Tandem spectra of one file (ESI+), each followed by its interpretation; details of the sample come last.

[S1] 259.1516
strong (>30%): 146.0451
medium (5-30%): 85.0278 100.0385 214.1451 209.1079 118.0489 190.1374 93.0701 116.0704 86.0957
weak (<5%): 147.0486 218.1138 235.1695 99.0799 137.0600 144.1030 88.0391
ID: Fragments with one fitting formula: 93.0701 C7H9+. Retention time: 166 s.

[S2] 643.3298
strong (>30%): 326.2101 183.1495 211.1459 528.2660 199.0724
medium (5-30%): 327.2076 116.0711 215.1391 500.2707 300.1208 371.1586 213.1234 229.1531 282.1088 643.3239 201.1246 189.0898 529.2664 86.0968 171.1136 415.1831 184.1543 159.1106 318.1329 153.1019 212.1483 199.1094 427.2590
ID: Fragments with one fitting formula: 116.0711 C5H10NO2+, 86.0968 C5H12N+. Retention time: 166 s.

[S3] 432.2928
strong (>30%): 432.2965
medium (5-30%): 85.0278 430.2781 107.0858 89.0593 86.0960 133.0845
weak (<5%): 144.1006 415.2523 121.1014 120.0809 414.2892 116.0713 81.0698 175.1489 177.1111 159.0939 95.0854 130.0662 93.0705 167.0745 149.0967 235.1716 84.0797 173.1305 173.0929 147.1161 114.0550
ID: Fragments with one fitting formula: 149.0967 C10H13O+, 121.1014 C9H13+, 120.0809 C8H10N+, 116.0713 C5H10NO2+, 114.0550 C5H8NO2+, 107.0858 C8H11+, 95.0854 C7H11+, 93.0705 C7H9+, 89.0593 C4H9O2+, 86.0960 C5H12N+, 85.0278 C4H5O2+, 81.0698 C6H9+. Retention time: 167 s.

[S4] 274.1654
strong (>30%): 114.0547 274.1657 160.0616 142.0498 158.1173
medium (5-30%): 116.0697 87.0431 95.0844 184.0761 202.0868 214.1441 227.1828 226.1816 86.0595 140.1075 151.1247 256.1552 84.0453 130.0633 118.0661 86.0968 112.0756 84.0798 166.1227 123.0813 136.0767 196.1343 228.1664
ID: Tentative composition C13H24NO5+. Retention time: 167 s.
Peak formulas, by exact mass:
- 84.0453: C4H6NO+
- 86.0595: C4H8NO+
- 86.0968: C5H12N+
- 112.0756: C6H10NO+
- 114.0547: C5H8NO2+
- 116.0697: C5H10NO2+
- 118.0661: C8H8N+
- 123.0813: C8H11O+
- 136.0767: C8H10NO+
- 140.1075: C8H14NO+
- 142.0498: C6H8NO3+
- 158.1173: C8H16NO2+
- 160.0616: C6H10NO4+
- 166.1227: C10H16NO+
- 196.1343: C11H18NO2+
- 214.1441: C11H20NO3+
- 256.1552: C13H22NO4+
- 274.1657: C13H24NO5+ precursor

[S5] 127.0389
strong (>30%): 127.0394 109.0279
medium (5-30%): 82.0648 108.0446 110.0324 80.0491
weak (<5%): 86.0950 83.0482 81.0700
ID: Ion formula C6H7O3+; adduct and structure open. This scan alone may not settle the call. Retention time: 167 s.
Peak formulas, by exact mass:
- 109.0279: C6H5O2+
- 127.0394: C6H7O3+ precursor

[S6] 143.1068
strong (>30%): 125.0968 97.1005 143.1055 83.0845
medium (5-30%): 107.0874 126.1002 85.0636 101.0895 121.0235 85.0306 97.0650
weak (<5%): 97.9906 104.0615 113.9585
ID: [M+H]+ of C8H14O2; a weak lead is gamma-Octanolactone, CCCCC1CCC(=O)O1 or something close to it. This scan alone may not settle the call. Retention time: 173 s.
Structure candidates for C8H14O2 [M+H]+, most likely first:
- 0.23 gamma-Octanolactone, CCCCC1CCC(=O)O1
- 0.16 CCCC1CCCC(=O)O1
- 0.03 Cyclohexylacetic acid, O=C(O)CC1CCCCC1
- 0.58 something else
Peak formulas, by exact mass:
- 97.0650: C6H9O+
- 97.1005: C7H13+
- 125.0968: C8H13O+
- 143.1055: C8H15O2+ precursor

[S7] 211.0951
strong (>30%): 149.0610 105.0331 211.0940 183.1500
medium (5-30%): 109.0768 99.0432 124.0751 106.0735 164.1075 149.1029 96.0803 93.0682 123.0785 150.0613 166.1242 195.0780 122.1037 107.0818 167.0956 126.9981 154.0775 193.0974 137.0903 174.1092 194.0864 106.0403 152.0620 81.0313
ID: Tentative composition C9H16NaO4+. This scan alone may not settle the call. Retention time: 180 s.

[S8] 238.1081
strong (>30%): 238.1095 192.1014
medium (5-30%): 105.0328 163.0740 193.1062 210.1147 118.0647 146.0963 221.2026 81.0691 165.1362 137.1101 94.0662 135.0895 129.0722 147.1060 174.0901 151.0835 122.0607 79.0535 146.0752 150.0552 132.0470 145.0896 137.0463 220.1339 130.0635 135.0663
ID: Mass differences fit CH2O2 to 192.1014. Fragments with one fitting formula: 146.0963 C10H12N+, 122.0607 C7H8NO+, 118.0647 C8H8N+. Retention time: 183 s.

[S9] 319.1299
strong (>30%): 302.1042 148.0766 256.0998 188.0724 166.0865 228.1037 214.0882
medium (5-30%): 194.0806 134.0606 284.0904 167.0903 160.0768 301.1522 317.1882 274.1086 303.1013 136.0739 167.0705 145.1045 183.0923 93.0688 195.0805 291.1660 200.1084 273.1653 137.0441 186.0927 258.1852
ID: Mass differences fit CH3NO to 274.1086. Retention time: 183 s.

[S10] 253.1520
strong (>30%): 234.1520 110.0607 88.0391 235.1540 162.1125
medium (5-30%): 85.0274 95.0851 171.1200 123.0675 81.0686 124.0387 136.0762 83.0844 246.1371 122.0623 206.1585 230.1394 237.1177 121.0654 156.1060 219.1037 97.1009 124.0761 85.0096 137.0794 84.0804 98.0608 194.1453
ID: Fragments with one fitting formula: 162.1125 C7H16NO3+, 98.0608 C5H8NO+, 97.1009 C7H13+, 95.0851 C7H11+, 88.0391 C3H6NO2+, 84.0804 C5H10N+. Retention time: 184 s.

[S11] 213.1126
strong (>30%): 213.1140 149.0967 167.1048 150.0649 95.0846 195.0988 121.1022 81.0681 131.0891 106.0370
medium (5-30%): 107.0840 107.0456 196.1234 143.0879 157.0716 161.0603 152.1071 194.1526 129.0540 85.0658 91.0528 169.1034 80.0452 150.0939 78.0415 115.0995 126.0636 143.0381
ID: Mass differences fit CH2O2 + H2O to 149.0967. Fragments with one fitting formula: 152.1071 C9H14NO+, 149.0967 C10H13O+. Retention time: 184 s.

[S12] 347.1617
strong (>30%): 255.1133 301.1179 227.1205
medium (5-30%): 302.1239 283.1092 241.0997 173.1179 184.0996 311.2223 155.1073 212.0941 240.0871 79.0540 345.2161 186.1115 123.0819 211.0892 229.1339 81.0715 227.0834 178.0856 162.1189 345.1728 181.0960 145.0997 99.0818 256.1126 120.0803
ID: Tentative composition C18H23N2O5+. Retention time: 190 s.
Peak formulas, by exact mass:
- 79.0540: C6H7+
- 120.0803: C8H10N+
- 155.1073: C9H15O2+
- 173.1179: C9H17O3+
- 178.0856: C10H12NO2+
- 184.0996: C12H12N2+•
- 212.0941: C13H12N2O+•
- 229.1339: C14H17N2O+
- 240.0871: C11H14NO5+
- 255.1133: C15H15N2O2+
- 283.1092: C16H15N2O3+
- 301.1179: C16H17N2O4+

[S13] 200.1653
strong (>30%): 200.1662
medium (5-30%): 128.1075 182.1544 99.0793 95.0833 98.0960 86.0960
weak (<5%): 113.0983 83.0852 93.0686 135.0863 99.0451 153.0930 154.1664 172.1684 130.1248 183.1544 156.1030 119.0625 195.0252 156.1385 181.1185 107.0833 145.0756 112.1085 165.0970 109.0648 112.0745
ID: Likely formula C11H21NO2 ([M+H]+, ion C11H22NO2+). Retention time: 194 s.

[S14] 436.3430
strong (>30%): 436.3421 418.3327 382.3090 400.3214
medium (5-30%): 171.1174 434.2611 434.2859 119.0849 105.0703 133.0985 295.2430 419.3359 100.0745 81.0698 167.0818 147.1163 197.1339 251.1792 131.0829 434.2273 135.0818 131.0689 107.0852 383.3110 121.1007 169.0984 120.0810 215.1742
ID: Ion formula C26H46NO4+; adduct and structure open. Retention time: 194 s.

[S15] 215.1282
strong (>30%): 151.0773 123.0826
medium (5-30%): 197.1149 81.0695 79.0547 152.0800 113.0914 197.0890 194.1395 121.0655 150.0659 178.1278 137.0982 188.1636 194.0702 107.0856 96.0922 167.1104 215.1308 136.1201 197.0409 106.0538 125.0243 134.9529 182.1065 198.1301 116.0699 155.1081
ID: Tentative composition C11H19O4+. Much of the strong signal is not assigned to this ion. Retention time: 195 s.

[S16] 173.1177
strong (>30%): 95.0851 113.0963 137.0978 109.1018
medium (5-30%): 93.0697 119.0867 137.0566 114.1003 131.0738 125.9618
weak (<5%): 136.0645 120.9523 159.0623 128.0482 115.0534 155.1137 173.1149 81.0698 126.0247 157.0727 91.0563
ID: Likely formula C9H16O3 ([M+H]+, ion C9H17O3+). This scan alone may not settle the call. Retention time: 196 s.
Peak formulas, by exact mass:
- 81.0698: C6H9+
- 93.0697: C7H9+
- 95.0851: C7H11+
- 109.1018: C8H13+
- 113.0963: C7H13O+

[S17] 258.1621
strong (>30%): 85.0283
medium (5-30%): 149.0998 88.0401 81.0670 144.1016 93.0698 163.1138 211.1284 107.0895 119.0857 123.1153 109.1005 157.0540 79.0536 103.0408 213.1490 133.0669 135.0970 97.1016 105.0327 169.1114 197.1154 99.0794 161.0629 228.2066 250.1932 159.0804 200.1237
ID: Fragments with one fitting formula: 119.0857 C9H11+, 97.1016 C7H13+, 93.0698 C7H9+, 79.0536 C6H7+. Retention time: 199 s.

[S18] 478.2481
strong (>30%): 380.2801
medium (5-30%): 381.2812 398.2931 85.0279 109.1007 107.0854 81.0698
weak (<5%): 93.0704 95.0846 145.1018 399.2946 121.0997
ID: Tentative composition C22H40NO8S+. Retention time: 201 s.
Peak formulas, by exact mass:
- 81.0698: C6H9+
- 85.0279: C4H5O2+
- 93.0704: C7H9+
- 107.0854: C8H11+
- 109.1007: C8H13+
- 145.1018: C11H13+
- 380.2801: C22H38NO4+

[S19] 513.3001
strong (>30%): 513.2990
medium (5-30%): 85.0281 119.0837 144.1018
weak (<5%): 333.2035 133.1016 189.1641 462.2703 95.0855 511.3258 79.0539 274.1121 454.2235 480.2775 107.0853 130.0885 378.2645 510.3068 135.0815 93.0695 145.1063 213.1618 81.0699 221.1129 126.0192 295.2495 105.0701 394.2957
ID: Fragments with one fitting formula: 144.1018 C7H14NO2+, 133.1016 C10H13+, 126.0192 C5H4NO3+, 107.0853 C8H11+, 105.0701 C8H9+, 95.0855 C7H11+, 93.0695 C7H9+, 85.0281 C4H5O2+, 81.0699 C6H9+, 79.0539 C6H7+. Retention time: 202 s.

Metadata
Organism or sample type: Homo sapiens
Acquired on: maXis
Study design: Fecal metabolomics of infants, comparing those who responded to rotavirus vaccine with those who did not. Stool extracts were profiled by untargeted LC-MS/MS alongside blanks and pooled QC samples.
This injection: clinical group: rotavirus vaccine non-responder; material: stool; treatment: antibiotic use: <6 months; cesarean delivery: No; extract: 90% ethanol
Project: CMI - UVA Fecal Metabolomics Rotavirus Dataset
